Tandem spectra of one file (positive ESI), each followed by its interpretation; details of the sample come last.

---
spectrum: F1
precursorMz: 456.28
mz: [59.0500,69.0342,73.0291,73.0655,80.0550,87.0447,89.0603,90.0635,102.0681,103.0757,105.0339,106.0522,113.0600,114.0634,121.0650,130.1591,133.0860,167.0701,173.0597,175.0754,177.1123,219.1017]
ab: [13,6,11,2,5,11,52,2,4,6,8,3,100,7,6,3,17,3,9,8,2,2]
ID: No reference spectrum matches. No formula scored well. By mass alone: 121.0650 C8H9O+, 113.0600 C6H9O2+, 103.0757 C5H11O2+, 89.0603 C4H9O2+, 87.0447 C4H7O2+, 73.0291 C3H5O2+, 69.0342 C4H5O+, 59.0500 C3H7O+. Commonly read as 89.0603 (polyethylene glycol unit), though other structures fit. It comes off at 521 s.

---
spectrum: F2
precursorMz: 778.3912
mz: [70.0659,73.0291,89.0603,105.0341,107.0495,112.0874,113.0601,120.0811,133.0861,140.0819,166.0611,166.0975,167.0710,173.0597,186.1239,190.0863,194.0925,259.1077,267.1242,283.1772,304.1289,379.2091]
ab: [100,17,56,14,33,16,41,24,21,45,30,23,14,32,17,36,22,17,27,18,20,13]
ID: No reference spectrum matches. No formula scored well. By mass alone: 120.0811 C8H10N+, 113.0601 C6H9O2+, 112.0874 C5H10N3+, 107.0495 C7H7O+, 89.0603 C4H9O2+, 73.0291 C3H5O2+, 70.0659 C4H8N+. Commonly read as 120.0811 (phenylalanine immonium), 89.0603 (polyethylene glycol unit), 70.0659 (proline immonium), though other structures fit. It comes off at 522 s.

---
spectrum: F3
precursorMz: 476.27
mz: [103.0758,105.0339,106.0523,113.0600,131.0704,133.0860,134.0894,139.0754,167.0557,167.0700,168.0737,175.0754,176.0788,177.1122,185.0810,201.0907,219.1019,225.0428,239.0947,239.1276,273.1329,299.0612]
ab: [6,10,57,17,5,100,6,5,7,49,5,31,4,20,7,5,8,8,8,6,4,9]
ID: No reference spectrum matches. No formula scored well. By mass alone: 113.0600 C6H9O2+, 103.0758 C5H11O2+. It comes off at 522 s.

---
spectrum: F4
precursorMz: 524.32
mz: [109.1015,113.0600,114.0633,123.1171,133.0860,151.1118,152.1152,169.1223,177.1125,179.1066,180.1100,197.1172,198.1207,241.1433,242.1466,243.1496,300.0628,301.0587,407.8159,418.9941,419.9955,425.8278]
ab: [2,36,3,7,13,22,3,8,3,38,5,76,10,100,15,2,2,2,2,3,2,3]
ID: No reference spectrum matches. No formula scored well. By mass alone: 123.1171 C9H15+, 113.0600 C6H9O2+. It comes off at 524 s.

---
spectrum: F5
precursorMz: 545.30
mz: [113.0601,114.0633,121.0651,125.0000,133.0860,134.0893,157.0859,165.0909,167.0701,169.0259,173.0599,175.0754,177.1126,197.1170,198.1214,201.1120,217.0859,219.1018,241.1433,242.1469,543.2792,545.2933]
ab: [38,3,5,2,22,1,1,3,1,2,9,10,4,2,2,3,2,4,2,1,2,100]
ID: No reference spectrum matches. No formula scored well. By mass alone: 121.0651 C8H9O+, 113.0601 C6H9O2+. It comes off at 524 s.

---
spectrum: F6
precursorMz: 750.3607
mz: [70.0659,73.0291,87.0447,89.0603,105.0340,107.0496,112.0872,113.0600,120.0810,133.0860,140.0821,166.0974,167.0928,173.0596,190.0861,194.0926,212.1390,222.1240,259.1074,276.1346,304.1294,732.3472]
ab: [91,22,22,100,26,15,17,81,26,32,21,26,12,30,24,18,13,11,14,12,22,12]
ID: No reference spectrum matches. No formula scored well. By mass alone: 140.0821 C6H10N3O+, 120.0810 C8H10N+, 113.0600 C6H9O2+, 112.0872 C5H10N3+, 107.0496 C7H7O+, 89.0603 C4H9O2+, 87.0447 C4H7O2+, 73.0291 C3H5O2+, 70.0659 C4H8N+. Commonly read as 120.0810 (phenylalanine immonium), 89.0603 (polyethylene glycol unit), 70.0659 (proline immonium), though other structures fit. It comes off at 525 s.

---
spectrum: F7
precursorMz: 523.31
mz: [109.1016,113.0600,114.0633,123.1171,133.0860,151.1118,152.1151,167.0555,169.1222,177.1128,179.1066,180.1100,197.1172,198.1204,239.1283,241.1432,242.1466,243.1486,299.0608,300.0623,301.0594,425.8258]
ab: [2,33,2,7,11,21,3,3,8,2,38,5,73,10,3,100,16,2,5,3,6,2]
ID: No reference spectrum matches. No formula scored well. By mass alone: 123.1171 C9H15+, 113.0600 C6H9O2+. It comes off at 525 s.

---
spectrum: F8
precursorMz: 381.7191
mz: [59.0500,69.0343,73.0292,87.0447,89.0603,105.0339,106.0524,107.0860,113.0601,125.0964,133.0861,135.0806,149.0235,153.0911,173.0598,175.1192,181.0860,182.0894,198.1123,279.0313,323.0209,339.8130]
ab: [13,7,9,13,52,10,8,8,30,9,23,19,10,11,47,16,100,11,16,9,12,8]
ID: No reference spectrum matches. No formula scored well. By mass alone: 125.0964 C8H13O+, 113.0601 C6H9O2+, 107.0860 C8H11+, 89.0603 C4H9O2+, 87.0447 C4H7O2+, 73.0292 C3H5O2+, 69.0343 C4H5O+. Commonly read as 89.0603 (polyethylene glycol unit), though other structures fit. It comes off at 525 s.

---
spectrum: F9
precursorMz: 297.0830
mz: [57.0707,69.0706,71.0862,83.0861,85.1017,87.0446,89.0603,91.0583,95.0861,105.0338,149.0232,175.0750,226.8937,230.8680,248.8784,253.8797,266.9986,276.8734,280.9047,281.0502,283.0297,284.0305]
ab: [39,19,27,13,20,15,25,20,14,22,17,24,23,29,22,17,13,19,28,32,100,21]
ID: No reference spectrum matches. No formula scored well. By mass alone: 95.0861 C7H11+, 89.0603 C4H9O2+, 87.0446 C4H7O2+, 85.1017 C6H13+, 83.0861 C6H11+, 71.0862 C5H11+, 69.0706 C5H9+, 57.0707 C4H9+. Commonly read as 89.0603 (polyethylene glycol unit), though other structures fit. It comes off at 525 s.

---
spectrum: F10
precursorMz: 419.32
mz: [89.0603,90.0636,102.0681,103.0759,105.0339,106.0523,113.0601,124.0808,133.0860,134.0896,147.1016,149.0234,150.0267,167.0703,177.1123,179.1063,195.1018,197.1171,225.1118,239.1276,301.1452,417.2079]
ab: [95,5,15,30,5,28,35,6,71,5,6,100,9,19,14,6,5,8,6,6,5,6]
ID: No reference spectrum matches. No formula scored well. By mass alone: 113.0601 C6H9O2+, 103.0759 C5H11O2+, 89.0603 C4H9O2+. Commonly read as 89.0603 (polyethylene glycol unit), though other structures fit. It comes off at 526 s.

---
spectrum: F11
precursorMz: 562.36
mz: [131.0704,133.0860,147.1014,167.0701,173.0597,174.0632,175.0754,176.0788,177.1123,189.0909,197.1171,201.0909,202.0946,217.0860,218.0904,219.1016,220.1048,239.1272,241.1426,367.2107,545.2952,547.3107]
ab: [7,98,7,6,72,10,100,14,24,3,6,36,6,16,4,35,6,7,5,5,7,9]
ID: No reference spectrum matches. No formula scored well. By mass alone: 131.0704 C6H11O3+. It comes off at 526 s.

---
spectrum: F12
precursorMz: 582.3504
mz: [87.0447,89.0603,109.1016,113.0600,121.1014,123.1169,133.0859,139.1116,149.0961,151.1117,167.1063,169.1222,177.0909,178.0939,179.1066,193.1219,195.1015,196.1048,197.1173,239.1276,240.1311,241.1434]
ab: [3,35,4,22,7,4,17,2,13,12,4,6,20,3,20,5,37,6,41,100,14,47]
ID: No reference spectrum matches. No formula scored well. By mass alone: 121.1014 C9H13+, 113.0600 C6H9O2+, 89.0603 C4H9O2+. Commonly read as 89.0603 (polyethylene glycol unit), though other structures fit. It comes off at 526 s.

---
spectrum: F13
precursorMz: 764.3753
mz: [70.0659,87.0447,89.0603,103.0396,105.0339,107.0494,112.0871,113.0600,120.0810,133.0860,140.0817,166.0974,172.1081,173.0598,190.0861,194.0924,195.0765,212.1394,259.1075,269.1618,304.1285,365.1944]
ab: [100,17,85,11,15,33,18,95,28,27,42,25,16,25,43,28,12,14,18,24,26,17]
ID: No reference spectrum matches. No formula scored well. By mass alone: 120.0810 C8H10N+, 113.0600 C6H9O2+, 112.0871 C5H10N3+, 107.0494 C7H7O+, 103.0396 C4H7O3+, 89.0603 C4H9O2+, 87.0447 C4H7O2+, 70.0659 C4H8N+. Commonly read as 120.0810 (phenylalanine immonium), 89.0603 (polyethylene glycol unit), 70.0659 (proline immonium), though other structures fit. It comes off at 527 s.

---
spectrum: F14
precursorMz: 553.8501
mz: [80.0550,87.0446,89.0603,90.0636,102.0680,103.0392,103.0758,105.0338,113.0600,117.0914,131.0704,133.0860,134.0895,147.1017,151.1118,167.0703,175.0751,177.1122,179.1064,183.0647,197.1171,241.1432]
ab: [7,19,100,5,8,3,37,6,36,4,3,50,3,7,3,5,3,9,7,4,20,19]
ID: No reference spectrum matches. No formula scored well. By mass alone: 113.0600 C6H9O2+, 103.0758 C5H11O2+, 89.0603 C4H9O2+, 87.0446 C4H7O2+. Commonly read as 89.0603 (polyethylene glycol unit), though other structures fit. It comes off at 527 s.

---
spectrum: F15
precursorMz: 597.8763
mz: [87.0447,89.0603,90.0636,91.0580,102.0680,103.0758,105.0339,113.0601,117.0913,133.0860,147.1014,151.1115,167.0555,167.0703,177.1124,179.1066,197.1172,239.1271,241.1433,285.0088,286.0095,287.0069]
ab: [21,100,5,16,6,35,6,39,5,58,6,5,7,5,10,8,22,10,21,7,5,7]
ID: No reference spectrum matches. No formula scored well. By mass alone: 117.0913 C6H13O2+, 113.0601 C6H9O2+, 103.0758 C5H11O2+, 89.0603 C4H9O2+, 87.0447 C4H7O2+. Commonly read as 89.0603 (polyethylene glycol unit), though other structures fit. It comes off at 527 s.

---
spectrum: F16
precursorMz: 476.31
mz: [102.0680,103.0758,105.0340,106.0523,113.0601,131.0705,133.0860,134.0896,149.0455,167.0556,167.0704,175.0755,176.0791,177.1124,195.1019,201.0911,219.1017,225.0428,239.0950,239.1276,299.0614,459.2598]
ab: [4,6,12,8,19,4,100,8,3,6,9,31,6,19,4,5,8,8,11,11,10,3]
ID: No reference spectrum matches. No formula scored well. By mass alone: 113.0601 C6H9O2+, 103.0758 C5H11O2+. It comes off at 528 s.

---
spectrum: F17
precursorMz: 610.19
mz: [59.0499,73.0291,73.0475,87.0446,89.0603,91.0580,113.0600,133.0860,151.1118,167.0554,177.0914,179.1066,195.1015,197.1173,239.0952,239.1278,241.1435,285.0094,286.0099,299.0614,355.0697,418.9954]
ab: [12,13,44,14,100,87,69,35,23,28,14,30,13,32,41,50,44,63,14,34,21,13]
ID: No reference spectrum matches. No formula scored well. By mass alone: 113.0600 C6H9O2+, 89.0603 C4H9O2+, 87.0446 C4H7O2+, 73.0291 C3H5O2+, 59.0499 C3H7O+. Commonly read as 89.0603 (polyethylene glycol unit), though other structures fit. It comes off at 528 s.

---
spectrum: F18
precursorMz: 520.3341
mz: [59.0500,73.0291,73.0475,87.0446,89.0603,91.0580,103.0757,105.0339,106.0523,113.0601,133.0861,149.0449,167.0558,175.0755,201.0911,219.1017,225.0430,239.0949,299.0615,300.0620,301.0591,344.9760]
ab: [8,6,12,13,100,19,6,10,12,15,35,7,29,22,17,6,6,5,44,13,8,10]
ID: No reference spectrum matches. No formula scored well. By mass alone: 113.0601 C6H9O2+, 103.0757 C5H11O2+, 89.0603 C4H9O2+, 87.0446 C4H7O2+, 73.0291 C3H5O2+, 59.0500 C3H7O+. Commonly read as 89.0603 (polyethylene glycol unit), though other structures fit. It comes off at 529 s.

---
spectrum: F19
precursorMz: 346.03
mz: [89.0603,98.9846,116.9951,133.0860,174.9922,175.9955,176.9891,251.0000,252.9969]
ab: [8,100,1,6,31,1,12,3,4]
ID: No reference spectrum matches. No formula scored well. By mass alone: 89.0603 C4H9O2+. It comes off at 530 s.

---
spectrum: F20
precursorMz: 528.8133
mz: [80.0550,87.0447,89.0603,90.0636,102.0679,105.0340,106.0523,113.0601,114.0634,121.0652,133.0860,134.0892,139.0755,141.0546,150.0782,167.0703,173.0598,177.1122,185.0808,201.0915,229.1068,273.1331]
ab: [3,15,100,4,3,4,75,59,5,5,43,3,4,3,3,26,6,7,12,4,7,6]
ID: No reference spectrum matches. No formula scored well. By mass alone: 121.0652 C8H9O+, 113.0601 C6H9O2+, 89.0603 C4H9O2+, 87.0447 C4H7O2+. Commonly read as 89.0603 (polyethylene glycol unit), though other structures fit. It comes off at 530 s.

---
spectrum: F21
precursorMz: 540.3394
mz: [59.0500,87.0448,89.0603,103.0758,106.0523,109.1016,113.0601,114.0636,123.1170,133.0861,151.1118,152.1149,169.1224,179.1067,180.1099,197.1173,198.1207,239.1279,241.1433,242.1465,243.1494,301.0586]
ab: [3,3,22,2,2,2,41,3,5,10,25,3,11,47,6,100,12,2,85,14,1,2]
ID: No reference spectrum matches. No formula scored well. By mass alone: 123.1170 C9H15+, 113.0601 C6H9O2+, 89.0603 C4H9O2+. Commonly read as 89.0603 (polyethylene glycol unit), though other structures fit. It comes off at 531 s.

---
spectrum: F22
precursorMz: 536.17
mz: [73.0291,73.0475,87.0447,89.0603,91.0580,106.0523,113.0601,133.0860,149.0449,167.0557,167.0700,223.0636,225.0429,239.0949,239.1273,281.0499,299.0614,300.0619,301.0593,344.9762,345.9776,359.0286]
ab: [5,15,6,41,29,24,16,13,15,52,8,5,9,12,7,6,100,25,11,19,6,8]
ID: Reads as siloxane background ion. It comes off at 531 s.

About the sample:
Source: Theonella swinhoei
MS platform: Q Exactive
Sample: material: whole sponge; strain: yellow chemotype
Data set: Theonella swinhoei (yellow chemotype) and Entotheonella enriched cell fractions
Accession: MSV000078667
